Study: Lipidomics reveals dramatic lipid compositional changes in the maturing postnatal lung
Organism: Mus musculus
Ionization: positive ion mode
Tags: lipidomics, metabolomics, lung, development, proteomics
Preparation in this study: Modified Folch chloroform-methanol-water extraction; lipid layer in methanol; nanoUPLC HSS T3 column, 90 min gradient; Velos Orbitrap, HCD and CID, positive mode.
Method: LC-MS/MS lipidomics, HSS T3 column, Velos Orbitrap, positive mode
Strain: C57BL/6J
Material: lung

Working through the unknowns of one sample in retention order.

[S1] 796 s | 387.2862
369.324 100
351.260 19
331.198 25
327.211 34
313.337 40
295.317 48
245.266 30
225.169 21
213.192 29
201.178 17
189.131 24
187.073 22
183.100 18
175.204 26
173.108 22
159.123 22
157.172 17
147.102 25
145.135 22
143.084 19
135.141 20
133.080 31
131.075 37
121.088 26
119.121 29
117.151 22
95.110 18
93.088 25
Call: Ion formula C25H39O3+; adduct and structure open. A better scan would help confirm this. Some main peaks are unassigned, so the spectrum may be mixed.

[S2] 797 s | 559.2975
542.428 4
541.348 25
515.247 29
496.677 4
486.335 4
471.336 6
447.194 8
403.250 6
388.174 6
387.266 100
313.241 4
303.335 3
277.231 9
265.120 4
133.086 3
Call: Best ion formula, uncertain: C28H48O9P+. A better scan would help confirm this.

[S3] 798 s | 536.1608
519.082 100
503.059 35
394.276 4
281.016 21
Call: Likely siloxane background ion. A better scan would help confirm this. Confidence 0.93.

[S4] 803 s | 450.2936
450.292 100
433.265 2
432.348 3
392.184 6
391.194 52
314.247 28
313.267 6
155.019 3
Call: Ion formula C22H45NO6P+; adduct and structure open. A better scan would help confirm this.

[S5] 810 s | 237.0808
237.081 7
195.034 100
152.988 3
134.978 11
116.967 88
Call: Probably not a sample metabolite as such: calcium adduct ion, CaC8H21O3S+. Confidence 0.93.

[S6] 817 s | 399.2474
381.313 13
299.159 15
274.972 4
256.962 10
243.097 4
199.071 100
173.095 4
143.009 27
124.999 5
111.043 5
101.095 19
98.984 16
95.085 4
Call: Likely Tri(butoxyethyl)phosphate, CCCCOCCOP(=O)(OCCOCCCC)OCCOCCCC or a close isomer (C18H39O7P, [M+H]+). Class: Organic phosphoric acids and derivatives. Confidence 0.87.
Chance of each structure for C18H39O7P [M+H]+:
- Tri(butoxyethyl)phosphate, CCCCOCCOP(=O)(OCCOCCCC)OCCOCCCC: 0.44
- not listed: 0.56
Fragment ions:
- 95.085 = C7H11+
- 98.984 = H4O4P+
- 101.095 = C6H13O+
- 111.043 = C6H7O2+
- 124.999 = C2H6O4P+
- 143.009 = C2H8O5P+
- 199.071 = C6H16O5P+
- 299.159 = C12H28O6P+

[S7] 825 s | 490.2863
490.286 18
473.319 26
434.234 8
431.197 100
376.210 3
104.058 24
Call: Ion formula C22H46NNaO7P+; adduct and structure open. A better scan would help confirm this. Some main peaks are unassigned, so the spectrum may be mixed.

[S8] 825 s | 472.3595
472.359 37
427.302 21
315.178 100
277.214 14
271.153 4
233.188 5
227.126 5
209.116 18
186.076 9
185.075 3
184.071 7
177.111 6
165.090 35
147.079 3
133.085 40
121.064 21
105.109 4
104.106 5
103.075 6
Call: Ion C26H50NO6+, likely [M+NH4]+ of C26H46O6; structure open. Confidence 0.83.
Chance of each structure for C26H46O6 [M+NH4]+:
- CCOCCOCCOCCOCCOCCOc1ccc(C(C)(C)CC(C)(C)C)cc1: 0.12
- CCCCCCCC(C)(C)c1ccc(OCCOCCOCCOCCOCCO)cc1 (in silico): 0.03
- not listed: 0.85
Fragment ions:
- 103.075 = C5H11O2+
- 121.064 = C8H9O+
- 165.090 = C10H13O2+
- 209.116 = C12H17O3+
- 227.126 = C12H19O4+
- 233.188 = C16H25O+
- 315.178 = C16H27O6+
- 427.302 = C24H43O6+ (loss of C2H7N)
- 472.359 = precursor

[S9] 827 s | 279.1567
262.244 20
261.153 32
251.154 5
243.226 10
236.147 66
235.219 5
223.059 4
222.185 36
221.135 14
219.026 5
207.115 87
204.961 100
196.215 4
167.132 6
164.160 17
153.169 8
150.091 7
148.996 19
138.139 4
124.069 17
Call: Best ion formula, uncertain: C16H23O4+. A better scan would help confirm this. Some main peaks are unassigned, so the spectrum may be mixed.

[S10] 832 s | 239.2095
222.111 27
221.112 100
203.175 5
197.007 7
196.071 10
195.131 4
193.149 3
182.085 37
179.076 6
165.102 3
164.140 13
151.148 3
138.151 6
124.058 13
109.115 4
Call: Ion formula C14H27N2O+; adduct and structure open. A better scan would help confirm this. Some main peaks are unassigned, so the spectrum may be mixed.

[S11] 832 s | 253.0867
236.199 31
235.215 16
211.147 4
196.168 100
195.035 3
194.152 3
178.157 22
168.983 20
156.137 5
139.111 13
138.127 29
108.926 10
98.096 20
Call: Fragments with one fitting formula: 139.111 C9H15O+. Formula: undetermined. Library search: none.

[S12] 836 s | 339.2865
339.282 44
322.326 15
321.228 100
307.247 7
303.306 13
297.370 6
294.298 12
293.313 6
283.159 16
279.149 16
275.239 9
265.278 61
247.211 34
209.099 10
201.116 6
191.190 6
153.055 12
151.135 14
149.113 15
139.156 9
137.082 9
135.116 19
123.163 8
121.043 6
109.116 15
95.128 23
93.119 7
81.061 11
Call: Ion formula C21H39O3+; adduct and structure open. A better scan would help confirm this. Some main peaks are unassigned, so the spectrum may be mixed.

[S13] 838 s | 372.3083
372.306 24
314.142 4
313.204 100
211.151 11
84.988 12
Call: Best ion formula, uncertain: C21H42NO4+. A better scan would help confirm this. Some main peaks are unassigned, so the spectrum may be mixed.

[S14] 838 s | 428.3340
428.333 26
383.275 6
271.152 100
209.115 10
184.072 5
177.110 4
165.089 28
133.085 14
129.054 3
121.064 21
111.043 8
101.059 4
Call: Ion C24H46NO5+, likely [M+NH4]+ of C24H42O5; structure open. A better scan would help confirm this. Confidence 0.87.
Chance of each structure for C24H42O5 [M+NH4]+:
- CCOCCOCCOCCOCCOc1ccc(C(C)(C)CC(C)(C)C)cc1: 0.30
- not listed: 0.70
Fragment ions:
- 101.059 = C5H9O2+
- 111.043 = C6H7O2+
- 121.064 = C8H9O+
- 165.089 = C10H13O2+
- 209.115 = C12H17O3+
- 271.152 = C14H23O5+
- 428.333 = precursor

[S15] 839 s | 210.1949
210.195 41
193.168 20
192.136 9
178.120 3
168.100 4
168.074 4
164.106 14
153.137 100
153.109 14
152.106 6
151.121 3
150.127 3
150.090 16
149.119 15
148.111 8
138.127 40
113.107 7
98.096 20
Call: Ion C12H24N3+, likely [M+H]+ of C12H23N3; structure open. Confidence 0.84.
Fragment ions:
- 98.096 = C6H12N+
- 113.107 = C6H13N2+ (loss of C6H11N)
- 138.127 = C9H16N+ (loss of C3H8N2)
- 149.119 = C10H15N+•
- 153.137 = C9H17N2+ (loss of C3H7N)
- 193.168 = C12H21N2+ (loss of NH3)
- 210.195 = precursor

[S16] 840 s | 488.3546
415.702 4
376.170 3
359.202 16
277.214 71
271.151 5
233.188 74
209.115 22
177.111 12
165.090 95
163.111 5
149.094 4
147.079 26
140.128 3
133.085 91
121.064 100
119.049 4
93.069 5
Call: [M+NH4]+ of C26H46O7, probably CC(C)(C)CC(C)(C)c1ccc(OCCOCCOCCOCCOCCOCCO)cc1. Confidence 0.71.
Chance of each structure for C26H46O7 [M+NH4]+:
- CC(C)(C)CC(C)(C)c1ccc(OCCOCCOCCOCCOCCOCCO)cc1: 0.71
- not listed: 0.29
Fragment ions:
- 93.069 = C7H9+
- 121.064 = C8H9O+
- 147.079 = C10H11O+
- 163.111 = C11H15O+
- 165.090 = C10H13O2+
- 209.115 = C12H17O3+
- 233.188 = C16H25O+ from *CCOc1ccc(C(C)(C)CC(C)(C)C)cc1
- 271.151 = C14H23O5+

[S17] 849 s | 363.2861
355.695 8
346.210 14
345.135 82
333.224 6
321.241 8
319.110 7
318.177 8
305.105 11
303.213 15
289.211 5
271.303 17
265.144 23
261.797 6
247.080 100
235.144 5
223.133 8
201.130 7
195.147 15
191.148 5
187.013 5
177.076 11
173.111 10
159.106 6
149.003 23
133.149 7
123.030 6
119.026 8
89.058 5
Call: Ion formula C23H39O3+; adduct and structure open. A better scan would help confirm this. Some main peaks are unassigned, so the spectrum may be mixed.

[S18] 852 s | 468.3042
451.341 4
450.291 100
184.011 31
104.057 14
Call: Ion formula C22H47NO7P+; adduct and structure open. A better scan would help confirm this.

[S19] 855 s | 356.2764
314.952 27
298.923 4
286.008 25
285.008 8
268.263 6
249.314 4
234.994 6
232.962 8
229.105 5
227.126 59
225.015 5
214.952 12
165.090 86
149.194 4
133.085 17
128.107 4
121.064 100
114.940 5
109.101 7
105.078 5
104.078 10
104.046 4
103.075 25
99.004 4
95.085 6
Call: [M+NH4]+ of C20H34O4; best candidate, uncertain: CC(C)(C)CC(C)(C)c1ccc(OCCOCCOCCO)cc1. Confidence 0.65.
Chance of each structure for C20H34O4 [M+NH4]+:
- CC(C)(C)CC(C)(C)c1ccc(OCCOCCOCCO)cc1: 0.65
- CCCCCC(C)(C)c1ccc(OCCOCCOCCO)cc1: 0.03
- not listed: 0.32
Fragment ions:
- 95.085 = C7H11+
- 103.075 = C5H11O2+
- 109.101 = C8H13+
- 121.064 = C8H9O+
- 165.090 = C10H13O2+
- 227.126 = C12H19O4+
